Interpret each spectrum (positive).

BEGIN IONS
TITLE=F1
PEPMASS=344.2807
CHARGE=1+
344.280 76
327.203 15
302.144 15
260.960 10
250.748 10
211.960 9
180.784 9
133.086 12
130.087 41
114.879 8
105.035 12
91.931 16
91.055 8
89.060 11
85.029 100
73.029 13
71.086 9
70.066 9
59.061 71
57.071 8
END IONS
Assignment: The ion is C19H38NO4+. This scan alone may not settle the call. (p = 0.92). Eluted at 2.5 min.
Peak formulas, by exact mass: 57.071 C4H9+; 70.066 C4H8N+; 71.086 C5H11+; 73.029 C3H5O2+; 85.029 C4H5O2+; 91.055 C7H7+; 105.035 C7H5O+; 130.087 C6H12NO2+; 344.280 C19H38NO4+ (precursor)

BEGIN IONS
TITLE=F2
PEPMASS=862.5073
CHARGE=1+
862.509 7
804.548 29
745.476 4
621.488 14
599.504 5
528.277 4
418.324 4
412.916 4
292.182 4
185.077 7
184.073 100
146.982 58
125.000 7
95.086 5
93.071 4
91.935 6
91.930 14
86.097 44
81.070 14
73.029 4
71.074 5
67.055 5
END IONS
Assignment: By mass alone: 86.097 C5H12N+, 81.070 C6H9+, 67.055 C5H7+. No confident formula. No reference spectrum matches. Eluted at 12.0 min.

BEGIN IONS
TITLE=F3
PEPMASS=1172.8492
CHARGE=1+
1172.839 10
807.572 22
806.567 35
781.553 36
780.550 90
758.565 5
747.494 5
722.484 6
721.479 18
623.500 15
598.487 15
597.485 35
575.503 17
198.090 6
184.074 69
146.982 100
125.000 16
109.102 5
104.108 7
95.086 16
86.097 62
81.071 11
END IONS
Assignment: By mass alone: 104.108 C5H14NO+, 95.086 C7H11+, 86.097 C5H12N+, 81.071 C6H9+. No confident formula. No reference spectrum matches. Eluted at 12.6 min.

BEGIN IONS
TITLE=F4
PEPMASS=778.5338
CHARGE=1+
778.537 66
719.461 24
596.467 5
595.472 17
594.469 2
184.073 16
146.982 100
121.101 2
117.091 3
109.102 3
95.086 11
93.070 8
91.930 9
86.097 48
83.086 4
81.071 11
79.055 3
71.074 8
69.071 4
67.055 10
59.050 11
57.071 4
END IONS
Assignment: Likely formula C42H78NO8P ([M+Na]+, ion C42H78NNaO8P+). (p = 0.90). Eluted at 12.0 min.
Peak formulas, by exact mass: 59.050 C3H7O+; 67.055 C5H7+; 69.071 C5H9+; 81.071 C6H9+; 86.097 C5H12N+; 93.070 C7H9+; 95.086 C7H11+; 146.982 C2H5NaO4P+; 719.461 C39H69NaO8P+; 778.537 C42H78NNaO8P+ (precursor)

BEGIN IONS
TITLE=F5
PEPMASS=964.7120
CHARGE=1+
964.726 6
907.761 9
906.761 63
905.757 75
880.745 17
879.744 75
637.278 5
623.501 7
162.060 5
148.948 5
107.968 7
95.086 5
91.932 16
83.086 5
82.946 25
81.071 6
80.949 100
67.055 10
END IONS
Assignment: By mass alone: 95.086 C7H11+, 83.086 C6H11+, 81.071 C6H9+, 67.055 C5H7+. No confident formula. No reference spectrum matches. Eluted at 16.6 min.

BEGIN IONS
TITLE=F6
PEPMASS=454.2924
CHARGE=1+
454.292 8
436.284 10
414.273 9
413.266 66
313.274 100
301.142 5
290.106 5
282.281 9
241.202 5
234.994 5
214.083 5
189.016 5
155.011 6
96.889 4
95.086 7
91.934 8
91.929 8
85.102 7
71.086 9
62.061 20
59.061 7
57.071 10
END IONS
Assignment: The ion is C21H45NO7P+. This scan alone may not settle the call. (p = 0.93). Eluted at 4.0 min.
Peak formulas, by exact mass: 57.071 C4H9+; 62.061 C2H8NO+; 71.086 C5H11+; 85.102 C6H13+; 95.086 C7H11+; 155.011 C3H8O5P+; 189.016 C3H10O7P+; 214.083 C6H17NO5P+; 282.281 C18H36NO+; 301.142 C11H26O7P+; 313.274 C19H37O3+; 413.266 C19H42O7P+; 436.284 C21H43NO6P+; 454.292 C21H45NO7P+ (precursor)

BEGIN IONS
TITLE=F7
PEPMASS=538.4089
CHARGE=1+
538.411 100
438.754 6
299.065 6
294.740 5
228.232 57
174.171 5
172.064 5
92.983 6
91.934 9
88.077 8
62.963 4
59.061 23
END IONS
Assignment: Ion formula probably C29H57NNaO6+. Another ion of the same compound would help confirm this. (p = 0.64). Eluted at 3.3 min.
Peak formulas, by exact mass: 88.077 C4H10NO+; 92.983 CHO5+; 228.232 C14H30NO+; 538.411 C29H57NNaO6+ (precursor)

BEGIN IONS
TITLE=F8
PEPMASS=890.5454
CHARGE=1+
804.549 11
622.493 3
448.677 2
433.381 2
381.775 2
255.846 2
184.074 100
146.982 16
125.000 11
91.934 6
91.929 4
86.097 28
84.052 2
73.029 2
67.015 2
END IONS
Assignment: Losses from the precursor: C3H2O3 to 804.549. By mass alone: 86.097 C5H12N+. No confident formula. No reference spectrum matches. Eluted at 12.0 min.

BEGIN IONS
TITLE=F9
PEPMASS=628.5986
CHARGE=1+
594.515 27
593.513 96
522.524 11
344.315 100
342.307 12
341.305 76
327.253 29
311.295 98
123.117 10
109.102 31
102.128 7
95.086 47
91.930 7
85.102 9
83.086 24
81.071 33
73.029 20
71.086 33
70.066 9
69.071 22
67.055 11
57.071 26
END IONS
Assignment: By mass alone: 109.102 C8H13+, 102.128 C6H16N+, 95.086 C7H11+, 85.102 C6H13+, 83.086 C6H11+, 81.071 C6H9+, 73.029 C3H5O2+, 71.086 C5H11+, 70.066 C4H8N+, 69.071 C5H9+, 67.055 C5H7+, 57.071 C4H9+. No confident formula. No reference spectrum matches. Eluted at 12.8 min.

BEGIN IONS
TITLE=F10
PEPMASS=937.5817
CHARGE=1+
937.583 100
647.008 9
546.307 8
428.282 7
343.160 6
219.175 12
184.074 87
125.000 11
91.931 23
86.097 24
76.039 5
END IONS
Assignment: By mass alone: 86.097 C5H12N+, 76.039 C2H6NO2+. No confident formula. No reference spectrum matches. Eluted at 7.7 min.

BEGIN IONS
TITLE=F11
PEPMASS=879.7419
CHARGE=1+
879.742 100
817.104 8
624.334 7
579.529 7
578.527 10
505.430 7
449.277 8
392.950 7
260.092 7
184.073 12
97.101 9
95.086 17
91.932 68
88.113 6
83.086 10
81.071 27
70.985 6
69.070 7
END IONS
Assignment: The ion is C55H100NaO6+. Another ion of the same compound would help confirm this. Eluted at 18.2 min.

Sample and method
Organism or sample type: Homo sapiens
MS platform: Q-Exactive
Study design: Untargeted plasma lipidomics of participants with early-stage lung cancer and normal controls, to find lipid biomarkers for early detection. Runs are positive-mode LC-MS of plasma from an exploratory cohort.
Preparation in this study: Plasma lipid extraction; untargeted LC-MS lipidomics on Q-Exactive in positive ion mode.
Material: plasma
Method: positive mode LC-MS, Q-Exactive
Clinical group: early-stage lung cancer
Study: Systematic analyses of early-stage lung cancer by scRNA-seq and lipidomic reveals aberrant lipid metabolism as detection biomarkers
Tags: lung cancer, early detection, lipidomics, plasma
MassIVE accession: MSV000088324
